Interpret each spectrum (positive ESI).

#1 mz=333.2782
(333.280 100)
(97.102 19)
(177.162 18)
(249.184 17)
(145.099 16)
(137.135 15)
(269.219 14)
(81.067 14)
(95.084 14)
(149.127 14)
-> Tentative composition C22H37O2+. tR 629 s.

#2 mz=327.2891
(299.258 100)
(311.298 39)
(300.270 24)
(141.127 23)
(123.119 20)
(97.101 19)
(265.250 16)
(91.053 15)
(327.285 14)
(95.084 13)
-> Tentative composition C20H39O3+. tR 635 s.

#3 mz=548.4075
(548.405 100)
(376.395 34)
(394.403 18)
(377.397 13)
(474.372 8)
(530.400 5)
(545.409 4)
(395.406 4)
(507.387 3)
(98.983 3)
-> Likely the lipid LPE O-24:2 (C29H58NO6P, [M+H]+). tR 634 s.
Assigned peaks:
  98.983 = H4O4P+
  376.395 = C26H50N+
  394.403 = C26H52NO+
  548.405 = C29H59NO6P+ precursor

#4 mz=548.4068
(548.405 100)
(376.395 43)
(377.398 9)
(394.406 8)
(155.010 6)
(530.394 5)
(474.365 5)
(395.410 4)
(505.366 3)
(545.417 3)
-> Likely the lipid LPE O-24:2 (C29H58NO6P, [M+H]+). tR 636 s.
Assigned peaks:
  155.010 = C3H8O5P+
  376.395 = C26H50N+
  505.366 = C27H54O6P+
  530.394 = C29H57NO5P+
  548.405 = C29H59NO6P+ precursor

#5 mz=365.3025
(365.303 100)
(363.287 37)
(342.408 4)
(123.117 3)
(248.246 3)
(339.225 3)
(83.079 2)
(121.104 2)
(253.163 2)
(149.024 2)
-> Tentative composition C21H42NaO3+. tR 627 s.

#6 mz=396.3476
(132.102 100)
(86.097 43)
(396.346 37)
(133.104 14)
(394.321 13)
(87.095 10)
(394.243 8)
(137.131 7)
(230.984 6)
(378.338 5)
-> Tentatively the lipid FA 18:1 amide of leucine (C24H45NO3, [M+H]+). A better scan would help confirm this. tR 631 s.
Assigned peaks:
  86.097 = C5H12N+
  132.102 = C6H14NO2+
  378.338 = C24H44NO2+
  396.346 = C24H46NO3+ precursor

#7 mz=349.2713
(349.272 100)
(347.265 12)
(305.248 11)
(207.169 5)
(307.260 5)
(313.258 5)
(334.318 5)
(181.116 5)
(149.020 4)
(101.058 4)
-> Mass differences fit C2H2O to 307.260. Formula: undetermined. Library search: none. tR 632 s.

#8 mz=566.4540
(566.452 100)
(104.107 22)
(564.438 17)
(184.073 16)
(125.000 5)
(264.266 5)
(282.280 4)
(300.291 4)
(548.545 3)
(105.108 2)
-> Likely formula C30H64NO6P ([M+H]+, ion C30H65NO6P+). Likely class: Glycerophospholipids. tR 643 s.
Assigned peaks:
  104.107 = C5H14NO+
  125.000 = C2H6O4P+
  184.073 = C5H15NO4P+
  566.452 = C30H65NO6P+ precursor

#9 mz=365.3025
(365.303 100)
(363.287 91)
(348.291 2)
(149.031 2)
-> Ion formula C21H42NaO3+; adduct and structure open. Another ion of the same compound would help confirm this. tR 623 s.

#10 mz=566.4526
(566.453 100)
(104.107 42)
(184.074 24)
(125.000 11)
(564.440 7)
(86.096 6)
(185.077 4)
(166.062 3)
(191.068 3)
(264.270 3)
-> Tentatively the lipid LPC O-22:0 (C30H64NO6P, [M+H]+). A better scan would help confirm this. tR 645 s.
Assigned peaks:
  86.096 = C5H12N+
  104.107 = C5H14NO+
  125.000 = C2H6O4P+
  166.062 = C5H13NO3P+
  566.453 = C30H65NO6P+ precursor

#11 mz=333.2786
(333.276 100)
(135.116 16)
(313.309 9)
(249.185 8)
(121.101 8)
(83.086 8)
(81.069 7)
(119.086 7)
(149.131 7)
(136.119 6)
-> Ion formula C22H37O2+; adduct and structure open. tR 625 s.

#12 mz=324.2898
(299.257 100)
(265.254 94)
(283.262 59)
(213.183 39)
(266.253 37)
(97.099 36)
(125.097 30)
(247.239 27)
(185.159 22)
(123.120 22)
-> Ion formula C20H38NO2+; adduct and structure open. A better scan would help confirm this. Much of the strong signal is not assigned to this ion. tR 631 s.

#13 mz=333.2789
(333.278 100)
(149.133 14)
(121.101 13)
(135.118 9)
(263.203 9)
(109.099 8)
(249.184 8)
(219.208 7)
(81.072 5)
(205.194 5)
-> Ion formula C22H37O2+; adduct and structure open. tR 626 s.

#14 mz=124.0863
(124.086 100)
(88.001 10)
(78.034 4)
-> Ion formula C6H10N3+; adduct and structure open. A better scan would help confirm this. tR 642 s.

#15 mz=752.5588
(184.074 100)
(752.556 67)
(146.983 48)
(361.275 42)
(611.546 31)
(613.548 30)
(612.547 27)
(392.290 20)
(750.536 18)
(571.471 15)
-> Tentative composition C43H79NO7P+. Likely class: Glycerophospholipids. tR 633 s.
Assigned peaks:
  184.074 = C5H15NO4P+
  392.290 = C24H40O4+•
  571.471 = C37H63O4+
  612.547 = C37H75NO3P+
  752.556 = C43H79NO7P+ precursor

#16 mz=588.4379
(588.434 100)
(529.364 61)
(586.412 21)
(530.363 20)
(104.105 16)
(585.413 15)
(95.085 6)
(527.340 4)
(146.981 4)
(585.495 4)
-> Tentative composition C30H64NNaO6P+. A better scan would help confirm this. tR 643 s.

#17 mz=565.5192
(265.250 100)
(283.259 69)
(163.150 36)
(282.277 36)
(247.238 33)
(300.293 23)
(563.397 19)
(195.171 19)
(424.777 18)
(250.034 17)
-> Tentative composition C36H69O4+. Much of the strong signal is not assigned to this ion. tR 631 s.

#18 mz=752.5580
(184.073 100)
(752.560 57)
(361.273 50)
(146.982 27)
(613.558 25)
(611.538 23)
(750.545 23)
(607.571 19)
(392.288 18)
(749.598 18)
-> Tentative composition C43H79NO7P+. tR 634 s.

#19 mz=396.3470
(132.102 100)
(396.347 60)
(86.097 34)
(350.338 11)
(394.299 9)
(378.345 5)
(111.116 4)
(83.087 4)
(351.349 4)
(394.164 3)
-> Likely formula C24H45NO3 ([M+H]+, ion C24H46NO3+). Likely class: Carboxylic acids and derivatives. A better scan would help confirm this. tR 628 s.
Assigned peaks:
  86.097 = C5H12N+
  111.116 = C8H15+
  132.102 = C6H14NO2+
  396.347 = C24H46NO3+ precursor

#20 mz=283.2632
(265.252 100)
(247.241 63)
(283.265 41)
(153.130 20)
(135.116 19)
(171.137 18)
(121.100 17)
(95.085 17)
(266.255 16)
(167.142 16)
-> Ion formula C18H35O2+; adduct and structure open. A better scan would help confirm this. tR 627 s.
Assigned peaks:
  95.085 = C7H11+
  121.100 = C9H13+
  135.116 = C10H15+
  171.137 = C10H19O2+
  247.241 = C18H31+
  265.252 = C18H33O+
  283.265 = C18H35O2+ precursor

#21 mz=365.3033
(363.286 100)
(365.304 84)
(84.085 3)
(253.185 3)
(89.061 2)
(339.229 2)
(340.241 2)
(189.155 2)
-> Ion formula C21H42NaO3+; adduct and structure open. Another ion of the same compound would help confirm this. tR 625 s.

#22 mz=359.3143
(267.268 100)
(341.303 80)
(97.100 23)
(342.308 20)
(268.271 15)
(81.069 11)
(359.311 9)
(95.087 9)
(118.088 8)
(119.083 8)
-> Ion formula C21H43O4+; adduct and structure open. A better scan would help confirm this. tR 635 s.

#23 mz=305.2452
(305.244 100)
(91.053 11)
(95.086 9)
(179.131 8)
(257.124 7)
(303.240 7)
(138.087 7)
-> Ion formula C18H34NaO2+; adduct and structure open. Another ion of the same compound would help confirm this. tR 627 s.

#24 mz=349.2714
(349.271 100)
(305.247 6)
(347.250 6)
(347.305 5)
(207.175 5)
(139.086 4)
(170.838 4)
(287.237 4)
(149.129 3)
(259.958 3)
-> Tentative composition C20H38NaO3+. Another ion of the same compound would help confirm this. tR 634 s.

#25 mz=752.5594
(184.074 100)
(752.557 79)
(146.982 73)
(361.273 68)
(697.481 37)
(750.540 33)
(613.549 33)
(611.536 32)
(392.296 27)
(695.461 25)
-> Ion formula C43H79NO7P+; adduct and structure open. tR 639 s.

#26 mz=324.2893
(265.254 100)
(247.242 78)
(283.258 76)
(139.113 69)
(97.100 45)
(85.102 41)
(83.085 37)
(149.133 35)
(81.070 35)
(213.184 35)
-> Ion formula C20H38NO2+; adduct and structure open. A better scan would help confirm this. tR 630 s.

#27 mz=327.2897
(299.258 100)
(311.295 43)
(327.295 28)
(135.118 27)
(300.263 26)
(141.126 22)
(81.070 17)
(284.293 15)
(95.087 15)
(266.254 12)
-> Tentative composition C20H39O3+. A better scan would help confirm this. tR 633 s.

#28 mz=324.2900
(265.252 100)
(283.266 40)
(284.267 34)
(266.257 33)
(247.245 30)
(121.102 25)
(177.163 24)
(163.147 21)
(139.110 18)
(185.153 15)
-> Tentative composition C20H38NO2+. A better scan would help confirm this. tR 628 s.

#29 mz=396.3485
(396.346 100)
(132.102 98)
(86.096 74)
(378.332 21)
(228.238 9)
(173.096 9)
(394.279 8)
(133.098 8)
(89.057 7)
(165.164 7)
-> Tentatively the lipid FA 18:1 amide of leucine (C24H45NO3, [M+H]+). A better scan would help confirm this. tR 633 s.
Assigned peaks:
  86.096 = C5H12N+
  132.102 = C6H14NO2+
  165.164 = C12H21+
  173.096 = C12H13O+
  396.346 = C24H46NO3+ precursor

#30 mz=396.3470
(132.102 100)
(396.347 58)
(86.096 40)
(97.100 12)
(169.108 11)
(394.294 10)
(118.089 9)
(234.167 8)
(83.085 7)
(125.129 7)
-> Likely the lipid FA 18:1 amide of leucine (C24H45NO3, [M+H]+). tR 632 s.
Assigned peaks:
  83.085 = C6H11+
  86.096 = C5H12N+
  132.102 = C6H14NO2+
  396.347 = C24H46NO3+ precursor

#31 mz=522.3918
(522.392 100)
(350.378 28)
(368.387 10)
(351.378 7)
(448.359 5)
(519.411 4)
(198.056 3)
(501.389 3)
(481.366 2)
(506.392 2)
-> Likely the lipid LPE O-22:1 (C27H56NO6P, [M+H]+). tR 632 s.

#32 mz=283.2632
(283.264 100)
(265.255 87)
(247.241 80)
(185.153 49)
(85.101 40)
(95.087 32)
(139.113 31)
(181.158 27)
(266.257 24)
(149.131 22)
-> Ion formula C18H35O2+; adduct and structure open. tR 625 s.

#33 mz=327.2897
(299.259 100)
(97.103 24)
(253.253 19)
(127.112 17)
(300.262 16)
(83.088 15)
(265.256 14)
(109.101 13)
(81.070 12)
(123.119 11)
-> Tentative composition C20H39O3+. tR 634 s.

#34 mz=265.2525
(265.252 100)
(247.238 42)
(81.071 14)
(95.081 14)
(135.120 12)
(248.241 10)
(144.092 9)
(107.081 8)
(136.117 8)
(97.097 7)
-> Ion formula C18H33O+; adduct and structure open. A better scan would help confirm this. tR 629 s.

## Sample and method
Source: Mus musculus
Acquired on: maXis
Preparation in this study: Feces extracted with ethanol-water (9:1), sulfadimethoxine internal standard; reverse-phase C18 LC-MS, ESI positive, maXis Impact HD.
Sample metadata: treatment: high-fat diet; health: HCC; strain: C57Bl/6; extract: ethanol-water (9:1); method: reverse phase C18, ESI positive, maXis Impact HD; material: feces; time: 11 months; antibiotics: none
Data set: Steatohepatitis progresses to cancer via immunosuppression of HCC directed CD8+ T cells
